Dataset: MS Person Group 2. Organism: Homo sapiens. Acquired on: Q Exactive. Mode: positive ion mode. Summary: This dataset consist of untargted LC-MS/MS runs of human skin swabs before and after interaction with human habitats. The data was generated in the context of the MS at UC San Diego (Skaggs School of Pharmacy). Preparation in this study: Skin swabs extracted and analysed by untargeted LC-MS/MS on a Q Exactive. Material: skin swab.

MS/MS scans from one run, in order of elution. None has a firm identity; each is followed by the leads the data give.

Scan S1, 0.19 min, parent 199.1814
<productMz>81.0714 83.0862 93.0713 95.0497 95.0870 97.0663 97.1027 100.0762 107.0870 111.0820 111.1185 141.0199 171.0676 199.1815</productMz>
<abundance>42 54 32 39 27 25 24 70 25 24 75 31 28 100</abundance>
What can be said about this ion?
Low-mass fragments fit 100.0762 C5H10NO+. No formula scored well. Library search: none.

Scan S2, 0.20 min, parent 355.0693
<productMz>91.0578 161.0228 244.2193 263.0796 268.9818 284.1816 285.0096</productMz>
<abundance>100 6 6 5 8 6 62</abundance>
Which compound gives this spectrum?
Reads as siloxane background ion.

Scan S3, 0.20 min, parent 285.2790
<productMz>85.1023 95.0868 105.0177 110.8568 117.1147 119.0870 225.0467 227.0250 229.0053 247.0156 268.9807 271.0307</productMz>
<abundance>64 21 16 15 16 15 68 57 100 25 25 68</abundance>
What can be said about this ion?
Ion formula C18H37O2+; adduct and structure open. A better scan would help confirm this. Much of the strong signal is not assigned to this ion.

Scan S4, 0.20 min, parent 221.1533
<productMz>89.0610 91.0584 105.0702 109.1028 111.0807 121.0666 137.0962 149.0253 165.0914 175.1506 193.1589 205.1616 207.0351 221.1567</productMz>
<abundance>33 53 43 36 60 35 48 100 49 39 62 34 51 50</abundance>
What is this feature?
Possibly a dimer of the ion at 111.0807. Precursor loses CO to 193.1589, C4H8 to 165.0914. Low-mass fragments fit 165.0914 C10H13O2+, 137.0962 C9H13O+, 111.0807 C7H11O+, 105.0702 C8H9+. No formula scored well. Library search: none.

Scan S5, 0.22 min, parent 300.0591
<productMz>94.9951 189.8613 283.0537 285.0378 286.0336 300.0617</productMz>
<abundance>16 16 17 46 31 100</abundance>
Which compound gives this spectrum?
Reads as siloxane background ion. A better scan would help confirm this.

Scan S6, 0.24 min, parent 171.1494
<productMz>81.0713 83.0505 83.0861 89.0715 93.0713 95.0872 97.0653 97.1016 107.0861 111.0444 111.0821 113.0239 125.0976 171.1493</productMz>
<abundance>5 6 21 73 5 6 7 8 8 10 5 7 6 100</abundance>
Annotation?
Likely formula C9H18N2O ([M+H]+, ion C9H19N2O+).
Chance of each structure for C9H18N2O [M+H]+: 0.25 3-Cyclohexyl-1,1-dimethylurea, CN(C)C(=O)NC1CCCCC1 | 0.05 1-Cyclohexyl-3-ethylurea, CCNC(=O)NC1CCCCC1 | 0.70 not listed
Peak assignments: 171.1493 = precursor | 107.0861 = C8H11+ (loss of CH8N2O) | 97.1016 = C7H13+ (loss of C2H6N2O) | 97.0653 = C6H9O+ (loss of C3H10N2) | 89.0715 = C3H9N2O+ (loss of C6H10) | 83.0861 = C6H11+ (loss of C3H8N2O)

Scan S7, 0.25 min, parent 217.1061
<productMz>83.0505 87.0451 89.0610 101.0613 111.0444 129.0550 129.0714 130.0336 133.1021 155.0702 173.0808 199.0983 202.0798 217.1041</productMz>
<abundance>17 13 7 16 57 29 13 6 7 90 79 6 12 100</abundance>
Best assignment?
Low-mass fragments fit 155.0702 C8H11O3+, 129.0550 C6H9O3+, 111.0444 C6H7O2+. No formula scored well. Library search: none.

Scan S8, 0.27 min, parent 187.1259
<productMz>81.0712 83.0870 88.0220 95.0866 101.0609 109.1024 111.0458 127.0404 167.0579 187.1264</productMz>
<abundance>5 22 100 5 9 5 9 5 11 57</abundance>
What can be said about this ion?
[M+H]+ of C9H18N2S, probably 3-cyclohexyl-1,1-dimethylthiourea, CN(C)C(=S)NC1CCCCC1. A better scan would help confirm this.
Chance of each structure for C9H18N2S [M+H]+: 0.70 3-cyclohexyl-1,1-dimethylthiourea, CN(C)C(=S)NC1CCCCC1 | 0.30 not listed
Peak assignments: 187.1264 = precursor | 95.0866 = C7H11+ (loss of C2H8N2S) | 88.0220 = C3H6NS+ (loss of C6H13N)
